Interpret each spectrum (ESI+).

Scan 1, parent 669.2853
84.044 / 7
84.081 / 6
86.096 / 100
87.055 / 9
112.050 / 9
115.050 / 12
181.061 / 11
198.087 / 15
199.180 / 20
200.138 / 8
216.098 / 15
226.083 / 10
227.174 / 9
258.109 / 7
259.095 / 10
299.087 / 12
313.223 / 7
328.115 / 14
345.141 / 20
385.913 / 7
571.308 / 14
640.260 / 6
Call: Precursor loses H3PO4 to 571.308. Tentatively Alphostatin, CCC(C)C(N)C(=O)NC(C(=O)NC(COP(=O)(O)O)C(=O)NC(CCC(N)=O)C(=O)NC(CCC(=O)O)C(=O)O)C(C)CC or a related isomer (C25H45N6O13P, [M+H]+). Likely class: Carboxylic acids and derivatives. (p = 0.50). Retention 112 s.
Ranked candidates for C25H45N6O13P [M+H]+: 0.28 Alphostatin, CCC(C)C(N)C(=O)NC(C(=O)NC(COP(=O)(O)O)C(=O)NC(CCC(N)=O)C(=O)NC(CCC(=O)O)C(=O)O)C(C)CC | 0.21 CCC(C)C(N)C(=O)NC(C(=O)OC(=O)C(CCC(=O)OP(=O)(O)O)NC(=O)C(CCC(N)=O)NC(=O)C(N)CO)C(C)CC | 0.51 none of these

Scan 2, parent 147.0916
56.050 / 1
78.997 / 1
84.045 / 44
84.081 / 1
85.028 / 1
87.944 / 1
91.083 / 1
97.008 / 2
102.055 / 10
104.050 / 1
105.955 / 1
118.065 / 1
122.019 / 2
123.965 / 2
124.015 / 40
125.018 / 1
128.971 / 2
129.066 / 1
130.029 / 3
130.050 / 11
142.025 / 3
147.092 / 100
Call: No formula scored well. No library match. Retention 33 s.

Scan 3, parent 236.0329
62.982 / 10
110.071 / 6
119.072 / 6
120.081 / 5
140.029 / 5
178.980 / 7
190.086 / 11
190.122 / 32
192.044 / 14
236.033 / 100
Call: Precursor loses CO2 to 192.044. Fragments with one fitting formula: 110.071 C5H8N3+. Possible markers: 110.071 (histidine immonium). No formula scored well. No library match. Retention 59 s.

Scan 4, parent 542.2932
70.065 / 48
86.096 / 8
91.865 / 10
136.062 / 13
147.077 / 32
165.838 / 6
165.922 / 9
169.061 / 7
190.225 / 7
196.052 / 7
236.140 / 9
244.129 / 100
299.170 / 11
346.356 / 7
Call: Likely formula C23H39N7O8 ([M+H]+, ion C23H40N7O8+). Likely class: Polypeptides. (p = 0.90). Retention 90 s.
Ranked candidates for C23H39N7O8 [M+H]+: 0.10 CC(C)CC(NC(=O)CNC(=O)C(N)CCC(N)=O)C(=O)N1CCCC1C(=O)NC(CCC(N)=O)C(=O)O (in silico) | 0.03 CCC(C)C(NC(=O)CNC(=O)C(N)CCC(N)=O)C(=O)N1CCCC1C(=O)NC(CCC(N)=O)C(=O)O (in silico) | 0.87 none of these

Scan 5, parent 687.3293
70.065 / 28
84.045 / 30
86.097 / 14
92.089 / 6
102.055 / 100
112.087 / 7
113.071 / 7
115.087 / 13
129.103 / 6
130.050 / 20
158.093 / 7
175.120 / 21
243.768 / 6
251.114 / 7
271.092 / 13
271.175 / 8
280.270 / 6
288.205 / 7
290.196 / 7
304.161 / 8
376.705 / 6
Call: Fragments with one fitting formula: 158.093 C6H12N3O2+, 130.050 C5H8NO3+, 115.087 C5H11N2O+, 112.087 C5H10N3+, 102.055 C4H8NO2+, 86.097 C5H12N+, 84.045 C4H6NO+, 70.065 C4H8N+. Possible markers: 84.045 (glutamate or glutamine fragment), 70.065 (proline immonium). No formula scored well. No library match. Retention 155 s.

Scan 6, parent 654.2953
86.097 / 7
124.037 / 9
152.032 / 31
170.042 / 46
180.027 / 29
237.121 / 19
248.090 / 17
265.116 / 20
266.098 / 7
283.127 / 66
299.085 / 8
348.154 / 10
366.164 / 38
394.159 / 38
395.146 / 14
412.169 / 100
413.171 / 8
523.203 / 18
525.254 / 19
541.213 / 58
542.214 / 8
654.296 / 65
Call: Precursor loses C5H7NO3 to 525.254. Peaks explained: 283.127 C11H20N2NaO5+, 170.042 C5H9NNaO4+. Tentative composition C27H45N5NaO12+. (p = 0.83). Retention 169 s.

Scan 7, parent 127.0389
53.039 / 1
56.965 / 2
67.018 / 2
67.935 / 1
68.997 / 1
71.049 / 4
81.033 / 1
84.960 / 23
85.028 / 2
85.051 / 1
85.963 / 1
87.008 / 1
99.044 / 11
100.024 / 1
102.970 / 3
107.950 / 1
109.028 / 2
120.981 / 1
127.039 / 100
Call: Precursor loses H2O to 109.028, CO to 99.044. Fragments: 99.044 C5H7O2+, 71.049 C4H7O+. The ion is C6H7O3+. Retention 56 s.

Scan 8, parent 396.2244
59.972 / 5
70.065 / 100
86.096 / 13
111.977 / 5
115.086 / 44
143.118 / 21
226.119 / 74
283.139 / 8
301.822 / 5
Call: Assigned ions: 226.119 C10H16N3O3+, 115.086 C5H11N2O+, 70.065 C4H8N+. Tentative composition C18H30N5O5+. (p = 0.89). Retention 109 s.
Ranked candidates for C18H29N5O5 [M+H]+: 0.07 CC(C)C(NC(=O)C1CCCN1C(=O)CNC=O)C(=O)N1CCCC1C(N)=O (in silico) | 0.05 CCC1NC(=O)C(C)(C)NC(=O)C(CCC(N)=O)NC(=O)C2CCCN2C1=O (in silico) | 0.88 none of these

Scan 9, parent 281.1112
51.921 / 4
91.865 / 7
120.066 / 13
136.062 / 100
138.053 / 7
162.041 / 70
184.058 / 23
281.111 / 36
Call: Fragments with one fitting formula: 162.041 C6H4N5O+, 136.062 C5H6N5+, 120.066 C4H10NO3+. Possible markers: 136.062 (protonated adenine). No formula scored well. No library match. Retention 49 s.

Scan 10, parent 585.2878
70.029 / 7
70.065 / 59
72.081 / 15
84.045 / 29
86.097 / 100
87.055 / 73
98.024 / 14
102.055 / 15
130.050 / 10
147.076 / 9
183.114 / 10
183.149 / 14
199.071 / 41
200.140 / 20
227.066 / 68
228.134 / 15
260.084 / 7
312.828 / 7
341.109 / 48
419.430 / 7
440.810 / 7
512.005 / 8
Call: Fragments with one fitting formula: 130.050 C5H8NO3+, 102.055 C4H8NO2+, 98.024 C4H4NO2+, 87.055 C3H7N2O+, 86.097 C5H12N+, 84.045 C4H6NO+, 72.081 C4H10N+, 70.065 C4H8N+. Possible markers: 86.097 (leucine or isoleucine immonium), 84.045 (glutamate or glutamine fragment), 70.065 (proline immonium). No formula scored well. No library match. Retention 190 s.

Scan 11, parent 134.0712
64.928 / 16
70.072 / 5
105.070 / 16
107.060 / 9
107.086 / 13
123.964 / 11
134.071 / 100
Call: Precursor loses HCN to 107.060. Tentative composition C7H8N3+. This scan alone may not settle the call. Retention 611 s.

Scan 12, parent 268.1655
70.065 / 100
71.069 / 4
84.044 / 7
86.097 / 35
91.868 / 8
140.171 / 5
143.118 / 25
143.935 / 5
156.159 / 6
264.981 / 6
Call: Main product ions: 143.118 C7H15N2O+, 86.097 C5H12N+, 70.065 C4H8N+. Likely formula C13H21N3O3 ([M+H]+, ion C13H22N3O3+). Likely class: Carboxylic acids and derivatives. (p = 0.77). Retention 112 s.

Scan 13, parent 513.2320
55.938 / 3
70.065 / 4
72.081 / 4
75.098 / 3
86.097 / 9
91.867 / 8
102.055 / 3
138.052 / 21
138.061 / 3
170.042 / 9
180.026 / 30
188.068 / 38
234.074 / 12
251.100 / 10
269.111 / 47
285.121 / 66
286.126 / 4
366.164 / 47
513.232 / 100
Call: Tentative composition C24H34N4NaO7+. (p = 0.58). Retention 167 s.
Ranked candidates for C24H34N4O7 [M+Na]+: 0.20 CC(C)C(N)C(=O)NC(CCC(=O)O)C(=O)N1CCCC1C(=O)NC(Cc1ccccc1)C(=O)O (in silico) | 0.80 none of these

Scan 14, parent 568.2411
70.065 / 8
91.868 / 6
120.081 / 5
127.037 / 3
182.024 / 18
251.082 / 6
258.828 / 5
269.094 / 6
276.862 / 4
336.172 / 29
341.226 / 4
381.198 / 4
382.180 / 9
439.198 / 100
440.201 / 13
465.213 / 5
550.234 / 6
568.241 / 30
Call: Precursor loses C5H7NO3 to 439.198. Likely formula C23H39N5O8S ([M+Na]+, ion C23H39N5NaO8S+). This ion alone may not settle the call. (p = 0.85). Retention 148 s.

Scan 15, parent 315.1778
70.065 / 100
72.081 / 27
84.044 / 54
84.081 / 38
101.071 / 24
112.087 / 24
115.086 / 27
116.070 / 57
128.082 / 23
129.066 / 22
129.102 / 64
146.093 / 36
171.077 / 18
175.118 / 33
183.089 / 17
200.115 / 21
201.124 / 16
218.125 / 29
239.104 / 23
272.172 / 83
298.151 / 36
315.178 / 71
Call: Precursor loses NH3 to 298.151, HNCO to 272.172. Candidate ion formulas, none certain: C12H23N6O4+ (100% of fragment height). The first would be C12H22N6O4 as [M+H]+. Under C12H23N6O4+: main product ions: 272.172 C11H22N5O3+, 129.102 C6H13N2O+, 116.070 C5H10NO2+, 70.065 C4H8N+. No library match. Retention 27 s.

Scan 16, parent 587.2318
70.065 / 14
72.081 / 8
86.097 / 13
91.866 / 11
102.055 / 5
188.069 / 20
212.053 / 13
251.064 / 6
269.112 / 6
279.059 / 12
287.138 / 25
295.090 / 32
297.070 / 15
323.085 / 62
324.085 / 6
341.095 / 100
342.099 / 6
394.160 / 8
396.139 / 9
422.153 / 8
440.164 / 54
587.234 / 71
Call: Fragments with one fitting formula: 102.055 C4H8NO2+, 86.097 C5H12N+, 72.081 C4H10N+, 70.065 C4H8N+. No formula scored well. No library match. Retention 211 s.

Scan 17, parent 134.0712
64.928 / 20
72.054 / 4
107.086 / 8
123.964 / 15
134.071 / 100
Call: Tentative composition C7H8N3+. Retention 551 s.

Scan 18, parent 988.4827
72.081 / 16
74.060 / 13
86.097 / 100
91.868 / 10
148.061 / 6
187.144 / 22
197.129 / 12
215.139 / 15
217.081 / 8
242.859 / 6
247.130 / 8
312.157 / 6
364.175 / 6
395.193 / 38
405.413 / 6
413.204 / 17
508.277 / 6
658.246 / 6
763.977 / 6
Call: Fragments with one fitting formula: 86.097 C5H12N+, 74.060 C3H8NO+, 72.081 C4H10N+. Possible markers: 86.097 (leucine or isoleucine immonium). No formula scored well. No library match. Retention 201 s.

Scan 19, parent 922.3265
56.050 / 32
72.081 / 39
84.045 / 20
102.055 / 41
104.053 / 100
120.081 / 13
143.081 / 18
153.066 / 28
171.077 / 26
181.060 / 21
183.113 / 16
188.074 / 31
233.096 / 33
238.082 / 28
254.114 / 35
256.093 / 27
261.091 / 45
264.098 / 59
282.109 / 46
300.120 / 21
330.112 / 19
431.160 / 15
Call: Fragments with one fitting formula: 171.077 C7H11N2O3+, 153.066 C7H9N2O2+, 143.081 C6H11N2O2+, 120.081 C8H10N+, 102.055 C4H8NO2+, 84.045 C4H6NO+, 72.081 C4H10N+, 56.050 C3H6N+. Possible markers: 84.045 (glutamate or glutamine fragment). No formula scored well. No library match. Retention 180 s.

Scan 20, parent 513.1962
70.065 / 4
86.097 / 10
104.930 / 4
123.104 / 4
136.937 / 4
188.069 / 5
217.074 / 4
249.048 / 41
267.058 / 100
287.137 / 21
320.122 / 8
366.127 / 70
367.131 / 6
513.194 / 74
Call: Fragments with one fitting formula: 86.097 C5H12N+. Candidate ion formulas, none certain: C23H30N4NaO8+ (87% of fragment height). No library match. Retention 205 s.

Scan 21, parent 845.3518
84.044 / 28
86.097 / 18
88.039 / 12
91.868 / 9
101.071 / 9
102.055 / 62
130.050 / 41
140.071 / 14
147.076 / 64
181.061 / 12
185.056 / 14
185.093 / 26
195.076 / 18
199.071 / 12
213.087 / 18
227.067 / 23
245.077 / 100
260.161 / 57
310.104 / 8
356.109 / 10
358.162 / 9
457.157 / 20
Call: Fragments with one fitting formula: 147.076 C5H11N2O3+, 140.071 C7H10NO2+, 130.050 C5H8NO3+, 102.055 C4H8NO2+, 101.071 C4H9N2O+, 88.039 C3H6NO2+, 86.097 C5H12N+, 84.044 C4H6NO+. Possible markers: 86.097 (leucine or isoleucine immonium), 84.044 (glutamate or glutamine fragment). No formula scored well. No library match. Retention 143 s.

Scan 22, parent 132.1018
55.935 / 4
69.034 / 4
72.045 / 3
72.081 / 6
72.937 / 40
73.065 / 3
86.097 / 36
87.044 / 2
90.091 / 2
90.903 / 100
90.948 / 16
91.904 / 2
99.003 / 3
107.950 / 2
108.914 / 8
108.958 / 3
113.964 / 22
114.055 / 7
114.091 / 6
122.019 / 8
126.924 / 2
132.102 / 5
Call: Precursor loses CH2O2 to 86.097. The ion is C6H14NO2+. This scan alone may not settle the call. Some main peaks are unassigned, so the spectrum may be mixed. Retention 25 s.

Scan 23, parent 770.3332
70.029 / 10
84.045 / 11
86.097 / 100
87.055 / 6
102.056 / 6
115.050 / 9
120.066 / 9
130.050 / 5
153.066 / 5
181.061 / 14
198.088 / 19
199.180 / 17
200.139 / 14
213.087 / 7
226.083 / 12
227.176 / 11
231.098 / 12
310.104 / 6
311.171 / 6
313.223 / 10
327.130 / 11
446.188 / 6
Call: Fragments: 199.180 C11H23N2O+, 198.088 C8H12N3O3+, 181.061 C8H9N2O3+, 86.097 C5H12N+. Likely formula C29H52N7O15P ([M+H]+, ion C29H53N7O15P+). Likely class: Carboxylic acids and derivatives. (p = 0.76). Retention 131 s.

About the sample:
Organism or sample type: Pseudomonas psychrophila
Mass spectrometer: Q Exactive
Preparation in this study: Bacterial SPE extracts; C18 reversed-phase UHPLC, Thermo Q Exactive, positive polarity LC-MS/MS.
Method: C18 RP, positive, Q Exactive
Dataset: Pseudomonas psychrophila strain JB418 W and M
Tags: bacteria, cheese culture
